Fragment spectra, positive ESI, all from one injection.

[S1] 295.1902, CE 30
high, > 30 %	123.0799 [C8H11O+], 123.1169 [C9H15+], 149.1323 [C11H17+], 165.0173, 207.0988, 277.2174, 295.1881 [precursor]
Result: Ion formula C17H27O4+; adduct and structure open. A better scan would help confirm this. The spectrum may be mixed. Eluted at 1.5 min.

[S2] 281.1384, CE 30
high, > 30 %	104.9920, 133.0648 [C9H9O+], 135.0803 [C9H11O+]
mid, 5–30 %	64.0397, 113.0590 [C6H9O2+], 193.1235, 281.1364 [precursor]
Result: Tentative composition C15H21O5+. The spectrum may be mixed. Eluted at 1.5 min.

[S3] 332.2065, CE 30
high, > 30 %	111.0442 [C6H7O2+], 169.0859 [C9H13O3+], 237.1143, 311.8229
Result: Tentative composition C16H30NO6+. A better scan would help confirm this. The spectrum may be mixed. Eluted at 1.4 min.

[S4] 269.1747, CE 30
high, > 30 %	52.8925, 58.0666, 69.0700 [C5H9+], 123.0804 [C8H11O+], 123.1165 [C9H15+], 176.7825, 191.1783 [C14H23+], 251.2000
Result: Tentative composition C15H25O4+. The spectrum may be mixed. Eluted at 1.5 min.

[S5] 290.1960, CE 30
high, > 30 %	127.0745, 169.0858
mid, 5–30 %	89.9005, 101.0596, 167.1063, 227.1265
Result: Tentative composition C14H28NO5+. Some main peaks are unassigned, so the spectrum may be mixed. The spectrum may be mixed. Eluted at 1.5 min.

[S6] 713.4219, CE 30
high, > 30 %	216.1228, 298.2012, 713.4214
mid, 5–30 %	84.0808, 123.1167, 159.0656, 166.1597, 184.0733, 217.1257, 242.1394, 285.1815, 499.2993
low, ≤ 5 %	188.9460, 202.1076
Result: By mass alone: 123.1167 C9H15+, 84.0808 C5H10N+. Eluted at 1.4 min.

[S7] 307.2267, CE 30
high, > 30 %	95.9699, 121.1009 [C9H13+], 123.1164 [C9H15+], 139.1118 [C9H15O+], 149.1321 [C11H17+], 167.1445
Result: Tentative composition C19H31O3+. The spectrum may be mixed. Eluted at 1.5 min.

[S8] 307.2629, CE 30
high, > 30 %	83.0857 [C6H11+], 109.1007 [C8H13+], 121.1013 [C9H13+], 123.1169 [C9H15+], 139.1118 [C9H15O+], 149.1325 [C11H17+], 167.1438, 219.1385, 289.2153, 307.2644 [precursor]
Result: Ion formula C20H35O2+; adduct and structure open. A better scan would help confirm this. The spectrum may be mixed. Eluted at 1.4 min.

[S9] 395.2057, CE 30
high, > 30 %	55.0178 [C3H3O+], 81.0698 [C6H9+], 225.1122 [C12H17O4+]
mid, 5–30 %	83.0854 [C6H11+], 97.0642 [C6H9O+], 99.0805 [C6H11O+], 125.0960 [C8H13O+], 153.0910 [C9H13O2+], 155.1065 [C9H15O2+], 207.1740 [C14H23O+], 262.7052, 395.2059 [precursor]
Result: Tentative composition C21H31O7+. The spectrum may be mixed. Eluted at 1.4 min.

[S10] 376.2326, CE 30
high, > 30 %	97.0645 [C6H9O+], 99.0439 [C5H7O2+], 113.0600 [C6H9O2+], 281.8728, 312.9402, 321.0473
Result: Tentative composition C18H34NO7+. A better scan would help confirm this. Eluted at 1.4 min.

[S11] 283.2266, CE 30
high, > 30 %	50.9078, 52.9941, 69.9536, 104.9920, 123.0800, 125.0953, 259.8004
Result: Tentative composition C17H31O3+. A better scan would help confirm this. Some main peaks are unassigned, so the spectrum may be mixed. The spectrum may be mixed. Eluted at 1.5 min.

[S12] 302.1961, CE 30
high, > 30 %	87.0807 [C5H11O+], 97.0647 [C6H9O+], 99.0445 [C5H7O2+], 113.0595 [C6H9O2+], 155.9109, 165.8696, 299.2389
Result: Tentative composition C15H28NO5+. Eluted at 1.5 min.

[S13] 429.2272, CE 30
high, > 30 %	119.0853 [C9H11+], 133.1007 [C10H13+]
mid, 5–30 %	106.9538, 149.0971, 167.8699, 239.9006, 331.1287, 391.8156, 394.3346
Result: Likely formula C25H32O6 ([M+H]+, ion C25H33O6+). Eluted at 1.5 min.

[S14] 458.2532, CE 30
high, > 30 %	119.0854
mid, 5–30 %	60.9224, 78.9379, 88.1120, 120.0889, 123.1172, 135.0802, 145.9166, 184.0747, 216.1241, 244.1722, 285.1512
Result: By mass alone: 135.0802 C9H11O+, 119.0854 C9H11+, 88.1120 C5H14N+. The spectrum may be mixed. Eluted at 1.4 min.

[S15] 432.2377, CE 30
high, > 30 %	88.1121 [C5H14N+], 97.0648 [C6H9O+], 119.0858 [C9H11+], 120.0889
mid, 5–30 %	60.0805 [C3H10N+], 99.0441 [C5H7O2+], 119.8958
Result: Tentative composition C24H34NO6+. A better scan would help confirm this. Eluted at 1.4 min.

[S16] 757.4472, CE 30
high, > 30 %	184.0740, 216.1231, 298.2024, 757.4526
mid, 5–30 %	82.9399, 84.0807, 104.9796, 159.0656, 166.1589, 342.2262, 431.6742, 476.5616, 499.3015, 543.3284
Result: By mass alone: 166.1589 C11H20N+, 84.0807 C5H10N+. Eluted at 1.4 min.

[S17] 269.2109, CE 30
high, > 30 %	123.0800 [C8H11O+], 137.8706, 165.0916, 251.2003 [C16H27O2+]
Result: Tentative composition C16H29O3+. The spectrum may be mixed. Eluted at 1.4 min.

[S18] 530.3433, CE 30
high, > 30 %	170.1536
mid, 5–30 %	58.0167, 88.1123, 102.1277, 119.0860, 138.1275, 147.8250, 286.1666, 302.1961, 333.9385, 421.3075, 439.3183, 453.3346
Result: By mass alone: 170.1536 C10H20NO+, 138.1275 C9H16N+, 102.1277 C6H16N+, 88.1123 C5H14N+. Eluted at 1.5 min.

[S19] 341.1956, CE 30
high, > 30 %	66.9906, 109.1011 [C8H13+], 123.1168 [C9H15+], 238.1573
Result: Tentative composition C18H29O6+. A better scan would help confirm this. The spectrum may be mixed. Eluted at 1.4 min.

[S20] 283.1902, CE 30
high, > 30 %	61.9195, 83.0491 [C5H7O+], 104.9924, 115.0752 [C6H11O2+], 119.0861 [C9H11+], 123.0799 [C8H11O+], 123.1170 [C9H15+]
Result: Tentative composition C16H27O4+. The spectrum may be mixed. Eluted at 1.4 min.
Structure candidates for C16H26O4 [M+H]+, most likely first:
COC1CCCC(OC(=O)C2CC3CC2C(C)C3C)O1 0.09
none of these 0.91

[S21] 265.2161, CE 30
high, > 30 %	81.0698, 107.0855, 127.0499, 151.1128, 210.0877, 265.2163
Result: Ion formula C17H29O2+; adduct and structure open. A better scan would help confirm this. The spectrum may be mixed. Eluted at 1.5 min.

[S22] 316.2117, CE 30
high, > 30 %	102.0911 [C5H12NO+], 111.0441 [C6H7O2+], 123.1168 [C9H15+], 216.1234 [C10H18NO4+], 316.2119 [precursor]
mid, 5–30 %	113.8466, 176.0912 [C7H14NO4+], 177.2014
Result: Tentatively COC(=O)CCC(=O)OCCN1C(C)(C)CC(O)CC1(C)C (C16H29NO5, [M+H]+). Eluted at 1.5 min.
Structure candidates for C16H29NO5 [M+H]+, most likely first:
COC(=O)CCC(=O)OCCN1C(C)(C)CC(O)CC1(C)C 0.63
none of these 0.37

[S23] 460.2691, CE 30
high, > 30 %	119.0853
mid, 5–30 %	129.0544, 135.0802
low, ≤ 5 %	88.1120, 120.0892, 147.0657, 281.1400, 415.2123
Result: Ranked ion formulas (unconfirmed): C26H38NO6+ 0.78. Under C26H38NO6+: main product ions: 135.0802 C9H11O+, 129.0544 C6H9O3+, 119.0853 C9H11+. Eluted at 1.5 min.

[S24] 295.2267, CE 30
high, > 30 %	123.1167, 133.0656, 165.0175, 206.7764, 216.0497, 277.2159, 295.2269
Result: Tentative composition C18H31O3+. The spectrum may be mixed. Eluted at 1.5 min.

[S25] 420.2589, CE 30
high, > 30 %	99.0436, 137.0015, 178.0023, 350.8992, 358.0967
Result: Tentative composition C20H38NO8+. A better scan would help confirm this. Some main peaks are unassigned, so the spectrum may be mixed. Eluted at 1.4 min.

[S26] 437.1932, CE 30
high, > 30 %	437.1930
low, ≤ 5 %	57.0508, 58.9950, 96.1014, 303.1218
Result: Tentative composition C24H30NaO6+. A better scan would help confirm this. Eluted at 1.5 min.

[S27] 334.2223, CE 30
high, > 30 %	69.0699 [C5H9+], 97.0649 [C6H9O+], 99.0437 [C5H7O2+], 101.0596 [C5H9O2+], 109.0645 [C7H9O+], 111.0809 [C7H11O+], 113.0596 [C6H9O2+], 115.0751 [C6H11O2+]
mid, 5–30 %	123.1171 [C9H15+], 125.0589 [C7H9O2+]
Result: Likely formula C16H28O6 ([M+NH4]+, ion C16H32NO6+). The spectrum may be mixed. Eluted at 1.5 min.

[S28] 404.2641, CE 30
high, > 30 %	88.1120 [C5H14N+], 95.0856 [C7H11+], 97.0644 [C6H9O+], 99.0432 [C5H7O2+], 137.9052
Result: Tentative composition C20H38NO7+. The spectrum may be mixed. Eluted at 1.5 min.

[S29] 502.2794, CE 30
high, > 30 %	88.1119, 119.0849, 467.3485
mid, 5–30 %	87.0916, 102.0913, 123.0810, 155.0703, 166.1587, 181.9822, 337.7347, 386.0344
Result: By mass alone: 166.1587 C11H20N+, 155.0703 C8H11O3+, 119.0849 C9H11+, 102.0913 C5H12NO+, 88.1119 C5H14N+, 87.0916 C4H11N2+. The spectrum may be mixed. Eluted at 1.4 min.

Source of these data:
Organism: Caenorhabditis elegans
MS platform: Thermo Orbitrap ID-X Tribrid
Medium: NGM plates with OP50, 51 mM NaCl
Material: whole worms (day 1 adults)
Time: day 1 adult
Method: positive mode lipidomics, C18
Genotype: osm-8(dr170) mutant
Run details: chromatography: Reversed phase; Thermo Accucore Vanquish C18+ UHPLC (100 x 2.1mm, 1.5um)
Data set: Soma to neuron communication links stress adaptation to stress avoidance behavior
